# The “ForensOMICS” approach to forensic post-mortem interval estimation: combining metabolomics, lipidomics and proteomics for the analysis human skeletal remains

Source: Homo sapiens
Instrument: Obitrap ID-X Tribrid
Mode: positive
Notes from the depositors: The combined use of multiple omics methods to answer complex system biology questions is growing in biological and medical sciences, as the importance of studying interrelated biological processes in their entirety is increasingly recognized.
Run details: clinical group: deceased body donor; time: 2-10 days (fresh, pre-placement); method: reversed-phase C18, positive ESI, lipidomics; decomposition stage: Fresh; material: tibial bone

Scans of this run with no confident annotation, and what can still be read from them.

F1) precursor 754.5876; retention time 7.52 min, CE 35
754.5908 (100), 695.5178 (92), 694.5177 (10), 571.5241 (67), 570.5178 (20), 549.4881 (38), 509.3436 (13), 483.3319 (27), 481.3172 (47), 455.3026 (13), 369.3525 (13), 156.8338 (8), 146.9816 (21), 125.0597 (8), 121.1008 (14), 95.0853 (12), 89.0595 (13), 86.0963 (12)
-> Best ion formula, uncertain: C41H83N2NaO6P+. Class: Sphingolipids. What was isolated is the M+1 isotope of that ion. Confidence 0.77. The spectrum may be mixed.

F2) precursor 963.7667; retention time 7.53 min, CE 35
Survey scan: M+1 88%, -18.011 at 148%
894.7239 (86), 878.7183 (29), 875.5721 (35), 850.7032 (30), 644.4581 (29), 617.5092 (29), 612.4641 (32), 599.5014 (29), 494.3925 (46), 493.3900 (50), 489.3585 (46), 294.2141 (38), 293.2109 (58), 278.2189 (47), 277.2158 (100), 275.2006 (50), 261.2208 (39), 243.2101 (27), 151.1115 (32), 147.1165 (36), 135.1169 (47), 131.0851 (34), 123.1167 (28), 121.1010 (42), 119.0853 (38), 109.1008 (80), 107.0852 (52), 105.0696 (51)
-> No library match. No confident formula. By mass alone: 151.1115 C10H15O+, 147.1165 C11H15+, 135.1169 C10H15+, 131.0851 C10H11+, 123.1167 C9H15+, 121.1010 C9H13+, 119.0853 C9H11+, 109.1008 C8H13+, 107.0852 C8H11+, 105.0696 C8H9+.

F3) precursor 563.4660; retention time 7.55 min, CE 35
518.4640 (10), 507.4047 (18, C31H55O5+ loss of C4H8), 507.1907 (3), 293.1745 (22, C17H25O4+), 237.1119 (98, C13H17O4+), 229.1555 (3), 221.1381 (6), 219.1021 (5), 209.1170 (100, C12H17O3+), 191.1064 (7, C12H15O2+), 181.1225 (4), 181.0492 (7, C9H9O4+), 177.1116 (11), 175.0358 (3), 153.0544 (8, C8H9O3+), 133.0857 (32), 117.0908 (3), 111.0438 (4), 89.0595 (49), 87.0438 (10, C4H7O2+), 85.1009 (7, C6H13+), 80.0541 (4), 73.0282 (17, C3H5O2+)
-> Likely formula C35H62O5 ([M+H]+, ion C35H63O5+). A better scan would help confirm this. Confidence 0.90. The spectrum may be mixed.

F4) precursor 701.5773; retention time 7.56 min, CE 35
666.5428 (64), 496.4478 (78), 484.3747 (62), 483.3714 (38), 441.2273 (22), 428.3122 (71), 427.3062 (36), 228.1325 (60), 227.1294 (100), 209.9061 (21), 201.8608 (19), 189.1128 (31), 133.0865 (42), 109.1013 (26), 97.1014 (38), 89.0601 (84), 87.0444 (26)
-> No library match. No confident formula. By mass alone: 109.1013 C8H13+, 97.1014 C7H13+, 89.0601 C4H9O2+, 87.0444 C4H7O2+. Possible markers: 89.0601 (polyethylene glycol unit).

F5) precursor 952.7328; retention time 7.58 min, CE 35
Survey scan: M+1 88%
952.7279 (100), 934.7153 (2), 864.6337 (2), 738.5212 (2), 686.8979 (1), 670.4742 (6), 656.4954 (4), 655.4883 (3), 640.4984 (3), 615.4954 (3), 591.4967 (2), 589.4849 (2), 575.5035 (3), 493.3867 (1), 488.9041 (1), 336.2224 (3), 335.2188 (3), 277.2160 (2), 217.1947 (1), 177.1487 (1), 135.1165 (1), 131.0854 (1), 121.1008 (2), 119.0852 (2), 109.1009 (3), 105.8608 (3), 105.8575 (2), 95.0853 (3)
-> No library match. No confident formula. By mass alone: 135.1165 C10H15+, 131.0854 C10H11+, 121.1008 C9H13+, 119.0852 C9H11+, 109.1009 C8H13+, 95.0853 C7H11+.

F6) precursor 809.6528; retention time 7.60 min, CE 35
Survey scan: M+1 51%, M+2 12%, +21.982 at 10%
809.6555 (4, precursor), 184.0731 (100, C5H15NO4P+), 124.9996 (7, C2H6O4P+)
-> Likely formula C47H89N2O6P ([M+H]+, ion C47H90N2O6P+). Confidence 0.83.

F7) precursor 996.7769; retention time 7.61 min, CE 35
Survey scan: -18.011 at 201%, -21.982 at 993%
802.7324 (51), 631.9090 (45), 613.4808 (54), 603.5231 (57), 495.4030 (62), 467.3710 (100), 406.1033 (50, C19H21NO7P+), 380.8988 (49), 379.9734 (49), 313.2738 (93, C19H37O3+), 288.1601 (51), 277.2156 (89, C18H29O2+), 178.0930 (36), 175.1483 (46, C13H19+), 164.1411 (45), 147.1164 (42, C11H15+), 135.1167 (54, C10H15+), 133.1009 (49, C10H13+), 131.0855 (47, C10H11+), 121.1010 (64, C9H13+), 109.1010 (93, C8H13+), 107.0852 (54, C8H11+), 105.0698 (51, C8H9+)
-> Best ion formula, uncertain: C61H107NO7P+. Class: Glycerophospholipids. Confidence 0.59.

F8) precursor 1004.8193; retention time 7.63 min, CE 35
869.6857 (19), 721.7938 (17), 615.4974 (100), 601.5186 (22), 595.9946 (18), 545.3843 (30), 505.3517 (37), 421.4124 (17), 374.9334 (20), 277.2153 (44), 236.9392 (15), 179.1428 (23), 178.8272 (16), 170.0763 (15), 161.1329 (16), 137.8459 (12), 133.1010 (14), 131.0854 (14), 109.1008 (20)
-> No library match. No confident formula. By mass alone: 133.1010 C10H13+, 131.0854 C10H11+, 109.1008 C8H13+.
